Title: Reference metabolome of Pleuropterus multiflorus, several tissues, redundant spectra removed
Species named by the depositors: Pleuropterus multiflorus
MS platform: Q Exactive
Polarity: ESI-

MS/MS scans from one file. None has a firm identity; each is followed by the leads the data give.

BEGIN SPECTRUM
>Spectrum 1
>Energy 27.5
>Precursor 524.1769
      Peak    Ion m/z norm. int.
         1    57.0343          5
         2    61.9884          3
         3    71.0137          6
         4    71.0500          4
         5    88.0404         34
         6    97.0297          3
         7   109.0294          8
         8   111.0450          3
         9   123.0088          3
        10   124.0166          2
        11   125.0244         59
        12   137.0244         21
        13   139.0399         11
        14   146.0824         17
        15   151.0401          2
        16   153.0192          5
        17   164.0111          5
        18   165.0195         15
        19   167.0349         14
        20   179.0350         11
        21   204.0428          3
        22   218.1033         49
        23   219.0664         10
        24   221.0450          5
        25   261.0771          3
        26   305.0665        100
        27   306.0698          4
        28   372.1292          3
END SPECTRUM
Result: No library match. Formula candidates: C24H30NO12- (94% of fragment height). Top candidate: [M-H]- of C24H31NO12. If C24H30NO12-: fragments: 305.0665 C15H13O7-, 221.0450 C11H9O5-, 219.0664 C12H11O4-, 218.1033 C9H16NO5-, 179.0350 C9H7O4-, 167.0349 C8H7O4-, 165.0195 C8H5O4-, 153.0192 C7H5O4-, 146.0824 C6H12NO3-, 139.0399 C7H7O3-, 137.0244 C7H5O3-, 125.0244 C6H5O3-, 109.0294 C6H5O2-, 88.0404 C3H6NO2-, 71.0137 C3H3O2-, 57.0343 C3H5O-.

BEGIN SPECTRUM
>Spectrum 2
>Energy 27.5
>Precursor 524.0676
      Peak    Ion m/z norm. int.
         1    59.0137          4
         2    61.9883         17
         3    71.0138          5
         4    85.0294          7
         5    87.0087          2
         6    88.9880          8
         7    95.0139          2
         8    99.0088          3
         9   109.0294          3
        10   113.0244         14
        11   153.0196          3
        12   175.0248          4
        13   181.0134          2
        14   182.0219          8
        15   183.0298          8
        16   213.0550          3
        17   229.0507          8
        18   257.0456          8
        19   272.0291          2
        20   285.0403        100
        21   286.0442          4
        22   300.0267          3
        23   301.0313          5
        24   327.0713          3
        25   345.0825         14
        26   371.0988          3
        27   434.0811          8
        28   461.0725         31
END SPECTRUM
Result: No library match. No confident formula. By mass alone: 113.0244 C5H5O3-, 85.0294 C4H5O2-.

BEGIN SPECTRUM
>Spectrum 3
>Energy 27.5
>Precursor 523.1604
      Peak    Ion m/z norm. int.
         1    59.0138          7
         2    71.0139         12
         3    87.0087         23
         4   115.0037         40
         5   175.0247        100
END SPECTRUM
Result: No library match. Formula candidates: C20H31N2O12S- (97% of fragment height). By mass alone: 115.0037 C4H3O4-, 87.0087 C3H3O3-, 71.0139 C3H3O2-, 59.0138 C2H3O2-.
